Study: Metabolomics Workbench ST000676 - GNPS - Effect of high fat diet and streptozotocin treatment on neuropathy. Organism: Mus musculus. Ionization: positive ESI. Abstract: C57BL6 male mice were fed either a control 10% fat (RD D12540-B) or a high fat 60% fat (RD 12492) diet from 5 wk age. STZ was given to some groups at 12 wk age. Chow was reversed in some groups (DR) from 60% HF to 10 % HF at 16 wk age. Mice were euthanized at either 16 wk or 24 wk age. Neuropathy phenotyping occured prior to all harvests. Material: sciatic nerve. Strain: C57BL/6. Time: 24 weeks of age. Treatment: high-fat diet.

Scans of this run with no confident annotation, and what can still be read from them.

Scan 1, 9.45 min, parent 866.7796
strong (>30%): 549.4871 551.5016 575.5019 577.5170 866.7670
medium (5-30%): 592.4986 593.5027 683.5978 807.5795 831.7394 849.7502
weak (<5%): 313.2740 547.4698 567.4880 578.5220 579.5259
Likely formula C53H100O7 ([M+NH4]+, ion C53H104NO7+). (p = 0.97)

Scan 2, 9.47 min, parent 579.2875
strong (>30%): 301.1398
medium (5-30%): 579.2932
Best ion formula, uncertain: C32H44NaO8+. This scan alone may not settle the call. (p = 0.81)

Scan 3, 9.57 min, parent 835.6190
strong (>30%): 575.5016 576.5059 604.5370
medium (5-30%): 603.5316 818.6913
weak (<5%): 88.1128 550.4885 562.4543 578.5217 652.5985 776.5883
Best ion formula, uncertain: C51H88KO6+.

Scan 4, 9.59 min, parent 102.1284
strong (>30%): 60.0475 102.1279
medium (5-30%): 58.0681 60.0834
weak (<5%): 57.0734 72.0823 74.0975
Best ion formula, uncertain: C6H16N+.

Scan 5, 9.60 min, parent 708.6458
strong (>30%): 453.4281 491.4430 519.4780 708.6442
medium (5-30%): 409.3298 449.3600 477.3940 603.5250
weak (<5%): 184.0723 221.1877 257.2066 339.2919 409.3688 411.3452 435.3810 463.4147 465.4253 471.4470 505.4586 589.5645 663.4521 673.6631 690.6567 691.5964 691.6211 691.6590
Tentative formulas, best first: C44H86NO5+, score 0.48.

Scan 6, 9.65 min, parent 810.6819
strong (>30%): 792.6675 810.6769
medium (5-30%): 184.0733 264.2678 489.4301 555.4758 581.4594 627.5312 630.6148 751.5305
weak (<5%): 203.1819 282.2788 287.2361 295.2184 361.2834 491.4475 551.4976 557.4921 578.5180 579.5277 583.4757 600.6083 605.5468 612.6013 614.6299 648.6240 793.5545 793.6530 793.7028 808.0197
Likely formula C48H91NO8 ([M+H]+, ion C48H92NO8+). (p = 0.80)

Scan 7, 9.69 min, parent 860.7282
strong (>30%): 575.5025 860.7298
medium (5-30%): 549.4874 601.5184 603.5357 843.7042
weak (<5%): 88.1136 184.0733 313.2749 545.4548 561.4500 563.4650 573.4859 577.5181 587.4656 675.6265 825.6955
Neutral losses: NH3 to 843.7042. Best ion formula, uncertain: C53H98NO7+.

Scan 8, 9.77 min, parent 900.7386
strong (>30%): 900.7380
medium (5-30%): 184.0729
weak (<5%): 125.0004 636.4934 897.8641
Probably PC 44:1, C52H102NO8P, as [M+H]+. (p = 0.82)

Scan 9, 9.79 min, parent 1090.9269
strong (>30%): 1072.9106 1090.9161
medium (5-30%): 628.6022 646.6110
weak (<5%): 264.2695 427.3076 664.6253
Tentatively CCCCCCC=CCCCCCCCCCC(=O)OC1C(OCC(NC(=O)C(O)CCCCCCCCCCCCCCC=CCCCCCCCC)C(O)C=CCCCCCCCCCCC)OC(CO)C(O)C1O or a related isomer (C66H123NO10, [M+H]+). Class: Sphingolipids. (p = 0.53).
Candidates for C66H123NO10 [M+H]+, with the chance of each: 30% CCCCCCC=CCCCCCCCCCC(=O)OC1C(OCC(NC(=O)C(O)CCCCCCCCCCCCC=CCCCCCCCC)C(O)C=CCCCCCCCCCCCCC)OC(CO)C(O)C1O | 5% CCCCCCC=CCCCCCCCCCC(=O)OC1C(OCC(NC(=O)C(O)CCCCCCCCCCCCCCC=CCCCCCCCC)C(O)C=CCCCCCCCCCCC)OC(CO)C(O)C1O | 65% not listed

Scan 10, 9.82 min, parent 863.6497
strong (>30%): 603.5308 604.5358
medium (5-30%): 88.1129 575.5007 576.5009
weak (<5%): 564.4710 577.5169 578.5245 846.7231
Best ion formula, uncertain: C53H92KO6+.

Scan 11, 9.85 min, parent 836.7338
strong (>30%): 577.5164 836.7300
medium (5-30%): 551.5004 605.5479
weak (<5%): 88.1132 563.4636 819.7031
Best ion formula, uncertain: C51H98NO7+. (p = 0.67)

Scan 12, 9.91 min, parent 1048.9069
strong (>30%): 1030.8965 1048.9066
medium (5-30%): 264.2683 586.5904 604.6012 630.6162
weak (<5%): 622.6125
Neutral losses: H2O to 1030.8965. Best ion formula, uncertain: C64H122NO9+. (p = 0.89)

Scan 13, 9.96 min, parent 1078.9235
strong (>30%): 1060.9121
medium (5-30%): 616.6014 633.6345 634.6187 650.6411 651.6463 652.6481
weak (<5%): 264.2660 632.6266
Neutral losses: H2O to 1060.9121. Likely formula C65H123NO10 ([M+H]+, ion C65H124NO10+). (p = 0.96).
Candidates for C65H123NO10 [M+H]+, with the chance of each: 23% CCCCCCC=CCCCCCCCCCC(=O)OC1C(OCC(NC(=O)C(O)CCCCCCCCCCCCCCCCCCCCCC)C(O)C=CCCCCCCCCCCCC)OC(CO)C(O)C1O | 3% CCCCCCCCC=CCCCCCCCC(=O)OC1C(OCC(NC(=O)C(O)CCCCCCCCCCCCCCCCCCCCC)C(O)C=CCCCCCCCCCCCCC)OC(CO)C(O)C1O (in silico) | 74% not listed

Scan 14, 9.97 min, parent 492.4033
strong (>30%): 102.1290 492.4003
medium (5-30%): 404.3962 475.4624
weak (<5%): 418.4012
Best ion formula, uncertain: C30H54NO4+. This scan alone may not settle the call.

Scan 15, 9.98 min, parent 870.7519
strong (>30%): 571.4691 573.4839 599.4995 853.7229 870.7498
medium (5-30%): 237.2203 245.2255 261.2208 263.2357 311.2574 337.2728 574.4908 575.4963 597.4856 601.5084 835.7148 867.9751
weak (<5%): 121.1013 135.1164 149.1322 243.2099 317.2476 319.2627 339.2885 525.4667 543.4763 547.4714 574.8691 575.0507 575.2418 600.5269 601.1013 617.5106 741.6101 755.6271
Neutral losses: H2O + NH3 to 835.7148. Composition C55H100NO6+; not identified further. (p = 1.00)
